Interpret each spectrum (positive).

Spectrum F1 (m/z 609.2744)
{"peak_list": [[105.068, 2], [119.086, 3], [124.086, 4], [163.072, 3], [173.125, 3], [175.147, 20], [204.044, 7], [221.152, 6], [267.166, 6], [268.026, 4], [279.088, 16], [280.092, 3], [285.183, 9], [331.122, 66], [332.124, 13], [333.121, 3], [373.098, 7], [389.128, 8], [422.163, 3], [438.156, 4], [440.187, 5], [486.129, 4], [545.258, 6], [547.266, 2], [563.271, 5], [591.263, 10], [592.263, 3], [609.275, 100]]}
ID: Precursor loses H2O to 591.263. Formula candidates: C28H41N4O11+ 0.20; C40H37N2O4+ 0.15; C33H41N2O9+ 0.10. RT = 322 s

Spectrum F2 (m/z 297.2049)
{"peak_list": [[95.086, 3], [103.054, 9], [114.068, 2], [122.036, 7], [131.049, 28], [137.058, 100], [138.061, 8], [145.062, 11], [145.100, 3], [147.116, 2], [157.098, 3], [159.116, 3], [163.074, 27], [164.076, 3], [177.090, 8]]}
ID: [M+H]+ of C17H28O4; a weak lead is [6]-Gingerdiol, CCCCCC(O)CC(O)CCc1ccc(O)c(OC)c1 or something close to it. Likely class: Phenols. RT = 338 s.
Annotated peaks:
103.054 C8H7+ loss of C9H22O4
131.049 C9H7O+ loss of C8H22O3
137.058 C8H9O2+ loss of C9H20O2
145.062 C10H9O+ loss of C7H20O3
163.074 C10H11O2+ loss of C7H18O2
Chance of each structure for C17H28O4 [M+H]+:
[6]-Gingerdiol, CCCCCC(O)CC(O)CCc1ccc(O)c(OC)c1 0.54
1-(4-hydroxy-3-methoxyphenyl)-6-methylnonane-3,5-diol, CCCC(C)C(O)CC(O)CCc1ccc(O)c(OC)c1 0.06
1-(4-hydroxy-3-methoxyphenyl)decane-5,5-diol, CCCCCC(O)(O)CCCCc1ccc(O)c(OC)c1 0.04
something else 0.36

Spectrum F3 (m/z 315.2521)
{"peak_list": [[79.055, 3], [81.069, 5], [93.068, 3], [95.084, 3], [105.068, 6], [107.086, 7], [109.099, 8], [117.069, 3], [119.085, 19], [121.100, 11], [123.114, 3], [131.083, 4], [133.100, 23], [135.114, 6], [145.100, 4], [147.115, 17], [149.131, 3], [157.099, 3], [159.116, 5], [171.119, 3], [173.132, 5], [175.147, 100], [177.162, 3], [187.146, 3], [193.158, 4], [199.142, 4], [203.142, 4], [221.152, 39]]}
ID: Tentative composition C18H35O4+. This spectrum alone may not be enough to confirm it. Some main peaks are unassigned, so the spectrum may be mixed. RT = 384 s

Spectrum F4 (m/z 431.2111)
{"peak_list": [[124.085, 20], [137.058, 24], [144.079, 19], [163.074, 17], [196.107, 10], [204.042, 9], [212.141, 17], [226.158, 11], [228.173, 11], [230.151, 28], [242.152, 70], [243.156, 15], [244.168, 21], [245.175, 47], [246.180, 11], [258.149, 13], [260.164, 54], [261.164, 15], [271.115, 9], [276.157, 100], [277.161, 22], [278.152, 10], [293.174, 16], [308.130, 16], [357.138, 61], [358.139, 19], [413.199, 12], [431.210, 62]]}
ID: Ion C22H31N4O3S+, likely [M+H]+ of C22H30N4O3S; structure open. RT = 334 s.
Annotated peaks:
124.085 C6H10N3+
137.058 C8H9O2+
144.079 C10H10N+
163.074 C10H11O2+
196.107 C9H14N3O2+
212.141 C15H18N+
228.173 C16H22N+
230.151 C15H20NO+
261.164 C17H25S+ loss of C5H6N4O3
308.130 C16H22NO3S+ loss of C6H9N3
357.138 C18H21N4O2S+ loss of C4H10O
413.199 C22H29N4O2S+ loss of H2O
431.210 C22H31N4O3S+ (precursor)

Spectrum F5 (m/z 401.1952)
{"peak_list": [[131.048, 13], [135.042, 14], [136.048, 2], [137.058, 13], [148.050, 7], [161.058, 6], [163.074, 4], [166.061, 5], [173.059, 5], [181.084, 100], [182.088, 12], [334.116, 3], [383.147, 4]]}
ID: Ion C23H29O6+, likely [M+H]+ of C23H28O6; structure open. RT = 360 s.
Annotated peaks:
131.048 C9H7O+
135.042 C8H7O2+
137.058 C8H9O2+
161.058 C10H9O2+
173.059 C11H9O2+
181.084 C10H13O3+

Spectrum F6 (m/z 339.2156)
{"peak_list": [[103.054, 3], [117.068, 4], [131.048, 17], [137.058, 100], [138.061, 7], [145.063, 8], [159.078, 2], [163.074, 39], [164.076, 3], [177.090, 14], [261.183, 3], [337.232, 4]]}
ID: [M+H]+ of C19H30O5; a weak lead is CCCCCC(CC(O)CCc1ccc(O)c(OC)c1)OC(C)=O or something close to it. RT = 375 s.
Annotated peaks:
131.048 C9H7O+
137.058 C8H9O2+
145.063 C10H9O+ loss of C9H22O4
163.074 C10H11O2+ loss of C9H20O3
177.090 C11H13O2+ loss of C8H18O3
Chance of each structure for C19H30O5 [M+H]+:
[6]-Gingerdiol 3-monoacetate, CCCCCC(O)CC(CCc1ccc(O)c(OC)c1)OC(C)=O 0.08
CCCCCC(CC(O)CCc1ccc(O)c(OC)c1)OC(C)=O 0.06
something else 0.86

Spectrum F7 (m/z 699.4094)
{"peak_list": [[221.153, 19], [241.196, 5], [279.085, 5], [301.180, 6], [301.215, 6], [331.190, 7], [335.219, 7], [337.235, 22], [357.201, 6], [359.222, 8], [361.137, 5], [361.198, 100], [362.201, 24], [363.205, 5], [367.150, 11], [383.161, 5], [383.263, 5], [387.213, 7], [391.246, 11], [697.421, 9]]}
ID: Ion C38H60NaO10+, likely [2M+Na]+ of C19H30O5; structure open. Another ion of the same compound would help confirm this. RT = 375 s.
Annotated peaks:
221.153 C14H21O2+
279.085 C14H15O6+
301.180 C19H25O3+
301.215 C20H29O2+
331.190 C20H27O4+
359.222 C22H31O4+
383.263 C18H39O8+
391.246 C23H35O5+

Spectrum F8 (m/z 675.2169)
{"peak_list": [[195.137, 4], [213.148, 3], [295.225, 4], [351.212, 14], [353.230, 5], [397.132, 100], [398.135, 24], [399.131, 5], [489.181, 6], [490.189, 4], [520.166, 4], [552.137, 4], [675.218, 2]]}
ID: Formula candidates: C23H39N4O19+ 0.09. RT = 311 s

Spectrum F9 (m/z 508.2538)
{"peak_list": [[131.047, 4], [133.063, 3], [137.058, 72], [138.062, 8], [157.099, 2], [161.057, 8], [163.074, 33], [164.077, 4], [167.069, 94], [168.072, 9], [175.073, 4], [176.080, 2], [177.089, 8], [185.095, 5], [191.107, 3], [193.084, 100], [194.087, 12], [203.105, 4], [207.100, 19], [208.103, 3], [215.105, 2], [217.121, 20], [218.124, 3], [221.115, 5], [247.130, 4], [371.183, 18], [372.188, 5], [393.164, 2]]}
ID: Tentatively COc1cc(CCC(CC(CCc2cc(OC)c(O)c(OC)c2)OC(C)=O)OC(C)=O)ccc1O (C26H34O9, [M+NH4]+). Likely class: Diarylheptanoids. RT = 355 s.
Annotated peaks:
131.047 C9H7O+
137.058 C8H9O2+
161.057 C10H9O2+
163.074 C10H11O2+
167.069 C9H11O3+
175.073 C11H11O2+
177.089 C11H13O2+
185.095 C13H13O+
193.084 C11H13O3+
203.105 C13H15O2+
207.100 C12H15O3+
217.121 C14H17O2+
221.115 C13H17O3+
371.183 C22H27O5+ loss of C4H11NO4
Chance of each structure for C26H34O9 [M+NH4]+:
COc1cc(CCC(CC(CCc2cc(OC)c(O)c(OC)c2)OC(C)=O)OC(C)=O)ccc1O 0.55
something else 0.45

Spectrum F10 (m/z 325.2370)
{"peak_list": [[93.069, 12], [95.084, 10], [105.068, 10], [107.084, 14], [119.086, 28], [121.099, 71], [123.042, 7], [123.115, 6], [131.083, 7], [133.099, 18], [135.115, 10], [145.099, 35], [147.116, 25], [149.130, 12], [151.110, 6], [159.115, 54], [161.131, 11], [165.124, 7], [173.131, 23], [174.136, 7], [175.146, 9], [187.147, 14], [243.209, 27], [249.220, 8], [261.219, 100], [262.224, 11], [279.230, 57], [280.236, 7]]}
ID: Ion C19H33O4+, likely [M+H]+ of C19H32O4; structure open. RT = 334 s.
Annotated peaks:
93.069 C7H9+
95.084 C7H11+
105.068 C8H9+
107.084 C8H11+
119.086 C9H11+
121.099 C9H13+
123.042 C7H7O2+
123.115 C9H15+
131.083 C10H11+ loss of C9H22O4
133.099 C10H13+ loss of C9H20O4
135.115 C10H15+ loss of C9H18O4
145.099 C11H13+ loss of C8H20O4
147.116 C11H15+ loss of C8H18O4
149.130 C11H17+ loss of C8H16O4
151.110 C10H15O+ loss of C9H18O3
159.115 C12H15+ loss of C7H18O4
161.131 C12H17+ loss of C7H16O4
173.131 C13H17+ loss of C6H16O4
175.146 C13H19+ loss of C6H14O4
243.209 C18H27+ loss of CH6O4
249.220 C17H29O+ loss of C2H4O3
261.219 C18H29O+ loss of CH2O2 + H2O
279.230 C18H31O2+ loss of CH2O2

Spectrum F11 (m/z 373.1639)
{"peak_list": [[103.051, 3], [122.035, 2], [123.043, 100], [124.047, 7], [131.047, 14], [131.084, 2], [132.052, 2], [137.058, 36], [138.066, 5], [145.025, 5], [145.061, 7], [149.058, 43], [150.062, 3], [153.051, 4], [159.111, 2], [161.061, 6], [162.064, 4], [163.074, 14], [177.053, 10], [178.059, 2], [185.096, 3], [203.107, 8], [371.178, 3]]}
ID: Ion C21H25O6+, likely [M+H]+ of C21H24O6; structure open. RT = 308 s.
Annotated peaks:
123.043 C7H7O2+
131.047 C9H7O+
137.058 C8H9O2+
149.058 C9H9O2+
163.074 C10H11O2+
177.053 C10H9O3+ loss of C11H16O3
203.107 C13H15O2+ loss of C8H10O4

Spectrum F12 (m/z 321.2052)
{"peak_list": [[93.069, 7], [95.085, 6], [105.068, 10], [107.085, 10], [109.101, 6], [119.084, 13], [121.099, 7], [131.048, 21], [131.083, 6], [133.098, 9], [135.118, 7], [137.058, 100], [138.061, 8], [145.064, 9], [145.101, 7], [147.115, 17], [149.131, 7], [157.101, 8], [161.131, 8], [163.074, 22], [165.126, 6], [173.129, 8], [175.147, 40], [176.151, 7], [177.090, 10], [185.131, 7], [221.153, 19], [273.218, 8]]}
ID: Tentative composition C19H29O4+. This scan alone may not settle the call. RT = 374 s.
Annotated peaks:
93.069 C7H9+
95.085 C7H11+
105.068 C8H9+
107.085 C8H11+
109.101 C8H13+
119.084 C9H11+
121.099 C9H13+
131.048 C9H7O+ loss of C10H22O3
131.083 C10H11+ loss of C9H18O4
133.098 C10H13+ loss of C9H16O4
137.058 C8H9O2+ loss of C11H20O2
145.064 C10H9O+ loss of C9H20O3
145.101 C11H13+ loss of C8H16O4
147.115 C11H15+ loss of C8H14O4
149.131 C11H17+ loss of C8H12O4
157.101 C12H13+ loss of C7H16O4
161.131 C12H17+ loss of C7H12O4
163.074 C10H11O2+ loss of C9H18O2
165.126 C11H17O+ loss of C8H12O3
173.129 C13H17+ loss of C6H12O4
175.147 C13H19+ loss of C6H10O4
177.090 C11H13O2+ loss of C8H16O2
185.131 C14H17+ loss of C5H12O4
221.153 C14H21O2+ loss of C5H8O2

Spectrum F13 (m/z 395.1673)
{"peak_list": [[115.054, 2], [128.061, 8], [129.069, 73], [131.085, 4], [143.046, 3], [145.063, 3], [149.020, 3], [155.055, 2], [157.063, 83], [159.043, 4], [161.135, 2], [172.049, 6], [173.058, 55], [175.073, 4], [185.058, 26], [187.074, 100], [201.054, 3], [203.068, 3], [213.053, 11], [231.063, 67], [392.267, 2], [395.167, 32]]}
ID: Formula candidates: C20H27O8+ 0.39. RT = 349 s

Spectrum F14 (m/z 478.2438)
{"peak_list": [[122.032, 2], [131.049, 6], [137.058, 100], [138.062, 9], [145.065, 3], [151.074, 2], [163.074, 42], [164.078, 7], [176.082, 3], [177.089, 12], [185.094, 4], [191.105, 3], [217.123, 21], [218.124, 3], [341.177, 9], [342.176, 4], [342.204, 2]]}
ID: Tentatively Diacetoxy-1,7-bis-(4-hydroxy-3-methoxy-phenyl)heptane, COc1cc(CCC(CC(CCc2ccc(O)c(OC)c2)OC(C)=O)OC(C)=O)ccc1O (C25H32O8, [M+NH4]+). Likely class: Diarylheptanoids. RT = 360 s.
Annotated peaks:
131.049 C9H7O+
137.058 C8H9O2+
163.074 C10H11O2+
177.089 C11H13O2+
217.123 C14H17O2+
Chance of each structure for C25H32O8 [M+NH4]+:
Diacetoxy-1,7-bis-(4-hydroxy-3-methoxy-phenyl)heptane, COc1cc(CCC(CC(CCc2ccc(O)c(OC)c2)OC(C)=O)OC(C)=O)ccc1O 0.60
something else 0.40

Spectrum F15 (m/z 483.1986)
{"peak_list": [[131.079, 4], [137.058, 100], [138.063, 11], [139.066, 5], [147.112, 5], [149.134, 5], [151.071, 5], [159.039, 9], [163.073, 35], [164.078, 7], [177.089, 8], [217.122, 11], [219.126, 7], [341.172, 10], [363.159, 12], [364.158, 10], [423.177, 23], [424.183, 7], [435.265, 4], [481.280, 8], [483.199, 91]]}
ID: Tentatively Diacetoxy-1,7-bis-(4-hydroxy-3-methoxy-phenyl)heptane, COc1cc(CCC(CC(CCc2ccc(O)c(OC)c2)OC(C)=O)OC(C)=O)ccc1O (C25H32O8, [M+Na]+). Likely class: Diarylheptanoids. RT = 360 s.
Annotated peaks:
151.071 C7H12NaO2+
159.039 C8H8NaO2+
163.073 C10H11O2+
177.089 C11H13O2+
217.122 C14H17O2+
363.159 C23H23O4+ loss of C2H9NaO4
483.199 C25H32NaO8+ (precursor)
Chance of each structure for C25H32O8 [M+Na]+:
Diacetoxy-1,7-bis-(4-hydroxy-3-methoxy-phenyl)heptane, COc1cc(CCC(CC(CCc2ccc(O)c(OC)c2)OC(C)=O)OC(C)=O)ccc1O 0.67
something else 0.33

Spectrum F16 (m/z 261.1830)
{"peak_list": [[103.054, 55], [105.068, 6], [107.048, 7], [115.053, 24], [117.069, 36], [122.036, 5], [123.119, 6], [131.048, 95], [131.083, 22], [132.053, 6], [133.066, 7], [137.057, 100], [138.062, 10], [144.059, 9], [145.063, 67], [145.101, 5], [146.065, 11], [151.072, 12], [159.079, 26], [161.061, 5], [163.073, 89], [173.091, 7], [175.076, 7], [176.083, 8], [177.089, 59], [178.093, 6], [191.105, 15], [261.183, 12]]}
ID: [M+H-H2O]+ of C17H26O3; a weak lead is Paradol, CCCCCCCC(=O)CCc1ccc(O)c(OC)c1 or something close to it. Likely class: Phenols. RT = 373 s.
Annotated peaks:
103.054 C8H7+ loss of C9H18O2
105.068 C8H9+ loss of C9H16O2
107.048 C7H7O+ loss of C10H18O
115.053 C9H7+ loss of C8H18O2
117.069 C9H9+ loss of C8H16O2
131.048 C9H7O+ loss of C8H18O
131.083 C10H11+ loss of C7H14O2
137.057 C8H9O2+ loss of C9H16
145.063 C10H9O+ loss of C7H16O
145.101 C11H13+ loss of C6H12O2
151.072 C9H11O2+ loss of C8H14
159.079 C11H11O+ loss of C6H14O
163.073 C10H11O2+ loss of C7H14
175.076 C11H11O2+ loss of C6H14
177.089 C11H13O2+ loss of C6H12
191.105 C12H15O2+ loss of C5H10
261.183 C17H25O2+ (precursor)
Chance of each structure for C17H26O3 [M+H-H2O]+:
Paradol, CCCCCCCC(=O)CCc1ccc(O)c(OC)c1 0.39
something else 0.61

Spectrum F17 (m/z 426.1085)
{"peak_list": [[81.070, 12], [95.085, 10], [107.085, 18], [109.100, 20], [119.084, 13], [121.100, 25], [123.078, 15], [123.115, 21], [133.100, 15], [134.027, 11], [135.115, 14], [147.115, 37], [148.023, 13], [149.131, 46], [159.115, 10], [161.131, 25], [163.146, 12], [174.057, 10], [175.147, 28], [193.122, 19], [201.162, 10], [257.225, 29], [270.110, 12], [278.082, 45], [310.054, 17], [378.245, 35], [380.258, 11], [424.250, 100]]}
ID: By mass alone: 133.100 C10H13+, 95.085 C7H11+, 81.070 C6H9+. RT = 337 s

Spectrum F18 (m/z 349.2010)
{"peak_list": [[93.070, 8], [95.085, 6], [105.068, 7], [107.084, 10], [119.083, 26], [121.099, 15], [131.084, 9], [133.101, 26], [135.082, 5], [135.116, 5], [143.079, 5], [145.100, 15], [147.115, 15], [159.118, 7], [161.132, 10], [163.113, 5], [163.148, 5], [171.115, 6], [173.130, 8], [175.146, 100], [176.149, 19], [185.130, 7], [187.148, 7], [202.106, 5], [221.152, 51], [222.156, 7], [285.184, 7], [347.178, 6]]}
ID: Ion C20H29O5+, likely [M+H]+ of C20H28O5; structure open. RT = 315 s.
Annotated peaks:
93.070 C7H9+
95.085 C7H11+
105.068 C8H9+
107.084 C8H11+
119.083 C9H11+
121.099 C9H13+
131.084 C10H11+
133.101 C10H13+
135.116 C10H15+
145.100 C11H13+
147.115 C11H15+
161.132 C12H17+ loss of C8H12O5
163.148 C12H19+ loss of C8H10O5
171.115 C13H15+ loss of C7H14O5
173.130 C13H17+ loss of C7H12O5
175.146 C13H19+ loss of C7H10O5
185.130 C14H17+ loss of C6H12O5
187.148 C14H19+ loss of C6H10O5
221.152 C14H21O2+ loss of C6H8O3
285.184 C19H25O2+ loss of CH2O2 + H2O
Chance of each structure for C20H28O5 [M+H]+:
C=C1CCC2C(C)(C(=O)O)CCCC2(C)C1CC=C1C(=O)OCC1O 0.26
something else 0.74

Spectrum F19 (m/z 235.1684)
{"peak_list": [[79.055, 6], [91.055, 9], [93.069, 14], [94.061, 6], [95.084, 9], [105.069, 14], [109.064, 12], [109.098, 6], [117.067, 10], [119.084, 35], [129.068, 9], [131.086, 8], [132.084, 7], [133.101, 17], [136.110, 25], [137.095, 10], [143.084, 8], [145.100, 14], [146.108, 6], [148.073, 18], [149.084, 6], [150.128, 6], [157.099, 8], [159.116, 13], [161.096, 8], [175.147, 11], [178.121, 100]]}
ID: Composition C15H23O2+; not identified further. RT = 324 s.
Annotated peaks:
79.055 C6H7+ loss of C9H16O2
91.055 C7H7+ loss of C8H16O2
93.069 C7H9+ loss of C8H14O2
95.084 C7H11+ loss of C8H12O2
105.069 C8H9+ loss of C7H14O2
109.064 C7H9O+ loss of C8H14O
109.098 C8H13+ loss of C7H10O2
117.067 C9H9+ loss of C6H14O2
119.084 C9H11+ loss of C6H12O2
129.068 C10H9+ loss of C5H14O2
133.101 C10H13+ loss of C5H10O2
137.095 C9H13O+ loss of C6H10O
145.100 C11H13+ loss of C4H10O2
157.099 C12H13+ loss of C3H10O2
159.116 C12H15+ loss of C3H8O2
161.096 C11H13O+ loss of C4H10O
175.147 C13H19+ loss of C2H4O2

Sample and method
Instrument: maXis
Method: C18 reverse phase UHPLC, maXis Impact HD, ESI positive, LC-MS/MS
Run type: blank
Study: GFOP - Food - Italy - Italy plate1
Tags: food, Italy
MassIVE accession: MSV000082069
